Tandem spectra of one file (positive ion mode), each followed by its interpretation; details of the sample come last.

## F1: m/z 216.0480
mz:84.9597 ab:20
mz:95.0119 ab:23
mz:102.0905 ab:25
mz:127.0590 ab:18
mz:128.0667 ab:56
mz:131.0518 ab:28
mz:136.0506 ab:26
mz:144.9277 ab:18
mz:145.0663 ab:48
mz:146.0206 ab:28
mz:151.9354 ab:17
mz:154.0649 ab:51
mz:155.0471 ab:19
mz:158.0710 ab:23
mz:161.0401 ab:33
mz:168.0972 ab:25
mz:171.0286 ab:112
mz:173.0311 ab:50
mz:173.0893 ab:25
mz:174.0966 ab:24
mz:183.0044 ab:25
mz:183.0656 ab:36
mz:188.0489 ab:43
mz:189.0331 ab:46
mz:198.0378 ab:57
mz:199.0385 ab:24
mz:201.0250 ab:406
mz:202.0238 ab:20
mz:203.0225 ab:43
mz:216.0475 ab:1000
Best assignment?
C12H10NOS+; most likely C12H9NOS as [M+H]+. No structure assigned. A better scan would help confirm this. Estimated probability 0.77. Eluted at 4.3 min.
Peaks: 154.0649 = C11H8N+ loss of CH2OS; 198.0378 = C12H8NS+ loss of H2O; 201.0250 = C11H7NOS+•; 216.0475 = C12H10NOS+ precursor

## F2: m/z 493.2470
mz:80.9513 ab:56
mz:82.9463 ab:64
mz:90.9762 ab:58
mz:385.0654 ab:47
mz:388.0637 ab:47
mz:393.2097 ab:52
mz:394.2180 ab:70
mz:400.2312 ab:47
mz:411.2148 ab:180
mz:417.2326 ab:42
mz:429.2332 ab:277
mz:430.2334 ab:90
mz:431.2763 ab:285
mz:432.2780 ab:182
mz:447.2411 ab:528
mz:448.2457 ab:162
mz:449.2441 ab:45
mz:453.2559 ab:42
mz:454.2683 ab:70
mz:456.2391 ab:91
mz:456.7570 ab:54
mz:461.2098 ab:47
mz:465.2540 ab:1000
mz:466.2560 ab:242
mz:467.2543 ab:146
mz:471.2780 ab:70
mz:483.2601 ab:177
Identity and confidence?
Ion formula probably C27H33N4O5+. A better scan would help confirm this. Eluted at 4.9 min.

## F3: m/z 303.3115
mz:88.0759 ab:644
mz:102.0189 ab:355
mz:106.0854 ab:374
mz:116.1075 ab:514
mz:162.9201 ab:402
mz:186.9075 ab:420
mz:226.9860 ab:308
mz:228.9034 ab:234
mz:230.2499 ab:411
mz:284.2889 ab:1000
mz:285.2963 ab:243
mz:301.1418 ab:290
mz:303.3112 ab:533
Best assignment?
Small ions: 116.1075 C6H14NO+, 102.0189 C3H4NO3+, 88.0759 C4H10NO+. No confident formula. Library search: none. Eluted at 5.1 min.

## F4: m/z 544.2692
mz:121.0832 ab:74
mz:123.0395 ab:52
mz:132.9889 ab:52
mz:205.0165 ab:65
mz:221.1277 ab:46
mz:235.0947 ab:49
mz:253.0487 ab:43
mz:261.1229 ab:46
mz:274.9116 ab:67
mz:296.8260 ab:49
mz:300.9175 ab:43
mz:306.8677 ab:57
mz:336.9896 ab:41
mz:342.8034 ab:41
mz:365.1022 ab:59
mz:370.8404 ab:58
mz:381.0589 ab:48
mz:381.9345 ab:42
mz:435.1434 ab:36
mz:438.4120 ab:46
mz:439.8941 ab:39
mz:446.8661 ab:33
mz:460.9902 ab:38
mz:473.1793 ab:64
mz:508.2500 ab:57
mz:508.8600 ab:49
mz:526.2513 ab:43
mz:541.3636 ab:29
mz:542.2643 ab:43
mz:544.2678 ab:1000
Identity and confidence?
Ion formula probably C31H39NNaO6+. A better scan would help confirm this. Eluted at 4.7 min.

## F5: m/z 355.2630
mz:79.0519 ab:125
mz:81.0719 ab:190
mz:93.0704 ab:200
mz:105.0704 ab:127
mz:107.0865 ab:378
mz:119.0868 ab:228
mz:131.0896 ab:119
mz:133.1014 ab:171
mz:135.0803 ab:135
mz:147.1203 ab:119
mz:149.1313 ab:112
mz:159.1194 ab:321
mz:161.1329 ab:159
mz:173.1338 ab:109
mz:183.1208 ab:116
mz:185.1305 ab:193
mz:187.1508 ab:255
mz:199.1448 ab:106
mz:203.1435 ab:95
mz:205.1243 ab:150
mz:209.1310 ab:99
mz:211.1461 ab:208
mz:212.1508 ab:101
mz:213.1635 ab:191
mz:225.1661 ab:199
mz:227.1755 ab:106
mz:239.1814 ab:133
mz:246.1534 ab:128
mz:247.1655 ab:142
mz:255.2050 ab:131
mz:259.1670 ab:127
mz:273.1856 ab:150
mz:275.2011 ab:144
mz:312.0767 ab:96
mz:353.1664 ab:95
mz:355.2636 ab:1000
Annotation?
Ion formula C24H35O2+; adduct and structure open. Eluted at 4.8 min.

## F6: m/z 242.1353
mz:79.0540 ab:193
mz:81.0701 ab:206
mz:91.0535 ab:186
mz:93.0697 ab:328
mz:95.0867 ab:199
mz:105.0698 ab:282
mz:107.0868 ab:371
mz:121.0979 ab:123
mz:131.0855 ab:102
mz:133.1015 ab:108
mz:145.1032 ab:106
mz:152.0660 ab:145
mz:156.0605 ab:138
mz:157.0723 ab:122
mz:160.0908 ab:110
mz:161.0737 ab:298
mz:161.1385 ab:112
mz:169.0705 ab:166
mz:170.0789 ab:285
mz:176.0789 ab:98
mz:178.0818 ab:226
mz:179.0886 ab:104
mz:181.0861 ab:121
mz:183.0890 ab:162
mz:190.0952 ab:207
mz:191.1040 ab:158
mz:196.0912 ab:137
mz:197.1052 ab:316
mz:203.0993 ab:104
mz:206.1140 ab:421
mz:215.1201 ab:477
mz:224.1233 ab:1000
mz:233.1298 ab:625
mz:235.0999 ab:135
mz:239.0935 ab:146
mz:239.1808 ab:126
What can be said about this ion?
Neutral losses: 2 H2O to 206.1140. No confident formula. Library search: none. Eluted at 4.9 min.

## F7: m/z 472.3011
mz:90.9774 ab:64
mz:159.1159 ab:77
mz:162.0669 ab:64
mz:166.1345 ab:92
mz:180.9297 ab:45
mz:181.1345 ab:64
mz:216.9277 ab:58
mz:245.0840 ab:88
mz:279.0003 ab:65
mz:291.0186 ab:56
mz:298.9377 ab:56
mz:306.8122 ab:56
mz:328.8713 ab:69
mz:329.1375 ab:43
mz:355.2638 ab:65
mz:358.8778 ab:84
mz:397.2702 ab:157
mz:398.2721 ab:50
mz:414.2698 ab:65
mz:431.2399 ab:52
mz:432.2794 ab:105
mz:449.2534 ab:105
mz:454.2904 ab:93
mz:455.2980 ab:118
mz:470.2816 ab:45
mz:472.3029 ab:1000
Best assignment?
Ion formula probably C26H43NNaO5+. A better scan would help confirm this. Eluted at 5.0 min.

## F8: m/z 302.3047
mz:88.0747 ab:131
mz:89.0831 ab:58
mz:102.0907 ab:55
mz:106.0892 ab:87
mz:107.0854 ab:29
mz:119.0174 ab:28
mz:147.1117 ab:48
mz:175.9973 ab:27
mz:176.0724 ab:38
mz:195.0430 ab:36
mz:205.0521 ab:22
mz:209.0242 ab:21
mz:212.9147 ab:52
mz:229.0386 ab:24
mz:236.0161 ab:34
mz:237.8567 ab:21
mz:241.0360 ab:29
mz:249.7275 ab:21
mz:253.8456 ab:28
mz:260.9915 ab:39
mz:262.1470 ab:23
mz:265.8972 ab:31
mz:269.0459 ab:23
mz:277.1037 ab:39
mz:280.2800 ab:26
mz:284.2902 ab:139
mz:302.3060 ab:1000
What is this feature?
Ion formula probably C18H40NO2+. Eluted at 5.0 min.

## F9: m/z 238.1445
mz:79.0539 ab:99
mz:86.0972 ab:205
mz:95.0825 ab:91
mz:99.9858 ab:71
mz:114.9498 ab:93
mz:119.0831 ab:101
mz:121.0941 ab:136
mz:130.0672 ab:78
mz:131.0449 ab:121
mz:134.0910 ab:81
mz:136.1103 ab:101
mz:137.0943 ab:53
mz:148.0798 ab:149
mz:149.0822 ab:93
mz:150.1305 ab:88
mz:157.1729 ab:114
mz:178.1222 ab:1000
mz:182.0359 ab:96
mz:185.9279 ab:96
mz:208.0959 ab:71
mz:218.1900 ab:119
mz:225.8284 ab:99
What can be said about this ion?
Ion formula probably C13H20NO3+. Estimated probability 0.65. Eluted at 4.5 min.
Peaks: 79.0539 = C6H7+ loss of C7H13NO3; 86.0972 = C5H12N+ loss of C8H8O3; 178.1222 = C11H16NO+ loss of C2H4O2; 208.0959 = C11H14NO3+ loss of C2H6

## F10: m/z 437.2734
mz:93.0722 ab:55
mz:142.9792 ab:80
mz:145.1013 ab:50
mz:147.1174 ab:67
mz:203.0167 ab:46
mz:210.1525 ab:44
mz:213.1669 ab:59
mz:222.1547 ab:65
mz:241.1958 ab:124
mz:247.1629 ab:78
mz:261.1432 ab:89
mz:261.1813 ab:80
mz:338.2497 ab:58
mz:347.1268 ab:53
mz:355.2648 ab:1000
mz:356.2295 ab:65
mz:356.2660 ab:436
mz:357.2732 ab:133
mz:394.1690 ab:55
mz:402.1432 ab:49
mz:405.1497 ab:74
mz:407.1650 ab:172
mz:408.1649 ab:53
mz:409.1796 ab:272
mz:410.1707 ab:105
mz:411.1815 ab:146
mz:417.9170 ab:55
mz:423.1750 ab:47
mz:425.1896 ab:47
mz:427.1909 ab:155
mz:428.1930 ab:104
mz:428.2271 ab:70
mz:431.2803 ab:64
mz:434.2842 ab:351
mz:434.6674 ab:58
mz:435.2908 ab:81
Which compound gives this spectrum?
Ion formula probably C25H41O4S+. A better scan would help confirm this. Some main peaks are unassigned, so the spectrum may be mixed. Eluted at 4.9 min.

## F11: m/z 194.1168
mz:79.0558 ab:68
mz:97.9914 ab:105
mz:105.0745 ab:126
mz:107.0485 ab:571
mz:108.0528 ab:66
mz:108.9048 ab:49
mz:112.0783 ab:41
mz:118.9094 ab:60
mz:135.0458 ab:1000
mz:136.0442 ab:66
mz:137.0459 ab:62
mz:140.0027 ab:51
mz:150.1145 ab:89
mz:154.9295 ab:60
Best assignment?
Ion formula C11H16NO2+; adduct and structure open. A better scan would help confirm this. Some main peaks are unassigned, so the spectrum may be mixed. Eluted at 5.0 min.

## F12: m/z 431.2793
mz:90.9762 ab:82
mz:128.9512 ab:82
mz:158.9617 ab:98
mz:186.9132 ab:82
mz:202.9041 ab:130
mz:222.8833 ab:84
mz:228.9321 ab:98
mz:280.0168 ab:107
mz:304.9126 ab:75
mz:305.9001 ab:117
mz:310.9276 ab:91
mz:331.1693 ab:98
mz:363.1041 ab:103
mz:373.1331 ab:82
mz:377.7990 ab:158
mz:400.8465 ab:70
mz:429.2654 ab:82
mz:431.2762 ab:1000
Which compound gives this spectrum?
Ion formula probably C24H40NaO5+. A better scan would help confirm this. Eluted at 4.8 min.

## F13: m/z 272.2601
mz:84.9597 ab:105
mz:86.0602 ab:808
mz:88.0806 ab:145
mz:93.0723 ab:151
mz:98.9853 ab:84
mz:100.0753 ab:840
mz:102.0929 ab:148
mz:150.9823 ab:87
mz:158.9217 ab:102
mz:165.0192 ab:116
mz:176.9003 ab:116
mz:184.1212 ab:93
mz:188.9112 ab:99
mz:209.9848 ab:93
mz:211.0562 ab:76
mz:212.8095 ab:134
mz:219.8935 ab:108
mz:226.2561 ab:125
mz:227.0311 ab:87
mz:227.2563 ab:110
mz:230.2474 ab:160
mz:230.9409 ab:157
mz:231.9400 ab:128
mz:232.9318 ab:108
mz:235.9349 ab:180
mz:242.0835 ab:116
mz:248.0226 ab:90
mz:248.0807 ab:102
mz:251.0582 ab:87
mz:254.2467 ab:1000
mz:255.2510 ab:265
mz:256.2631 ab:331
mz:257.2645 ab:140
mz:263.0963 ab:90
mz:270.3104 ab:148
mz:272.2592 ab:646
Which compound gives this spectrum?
Ion formula C16H34NO2+; adduct and structure open. A better scan would help confirm this. Eluted at 4.5 min.

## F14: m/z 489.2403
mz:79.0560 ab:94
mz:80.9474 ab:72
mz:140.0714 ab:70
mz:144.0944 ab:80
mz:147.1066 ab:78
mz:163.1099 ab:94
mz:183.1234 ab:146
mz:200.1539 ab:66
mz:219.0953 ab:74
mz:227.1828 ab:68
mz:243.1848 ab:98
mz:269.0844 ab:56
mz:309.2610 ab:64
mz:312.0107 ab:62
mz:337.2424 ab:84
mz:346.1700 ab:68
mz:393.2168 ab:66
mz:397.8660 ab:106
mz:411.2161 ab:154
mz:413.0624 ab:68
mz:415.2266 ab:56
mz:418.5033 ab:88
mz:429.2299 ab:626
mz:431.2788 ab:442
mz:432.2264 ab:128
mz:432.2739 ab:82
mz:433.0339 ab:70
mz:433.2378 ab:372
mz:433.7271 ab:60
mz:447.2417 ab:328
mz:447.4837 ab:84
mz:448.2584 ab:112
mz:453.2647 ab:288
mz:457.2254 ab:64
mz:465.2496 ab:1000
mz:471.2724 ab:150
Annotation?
Neutral losses: HCl to 453.2647. Small ions: 140.0714 C7H10NO2+. No confident formula. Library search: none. Eluted at 4.9 min.

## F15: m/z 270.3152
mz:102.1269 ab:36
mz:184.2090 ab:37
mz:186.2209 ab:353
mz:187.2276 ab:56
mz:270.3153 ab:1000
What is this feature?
Ion formula C18H40N+; adduct and structure open. A better scan would help confirm this. Estimated probability 0.96. Eluted at 5.4 min.
Peaks: 102.1269 = C6H16N+ loss of C12H24; 186.2209 = C12H28N+ loss of C6H12; 270.3153 = C18H40N+ precursor

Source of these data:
Acquired on: maXis
This injection: method: polar C18 reverse phase, positive ESI, maXis Q-ToF; run type: medium control; medium: fecal culture medium with bile salts; time: 72 h anaerobic incubation; strain: Propionibacterium acnes HL063PA1; extract: methanol
Dataset: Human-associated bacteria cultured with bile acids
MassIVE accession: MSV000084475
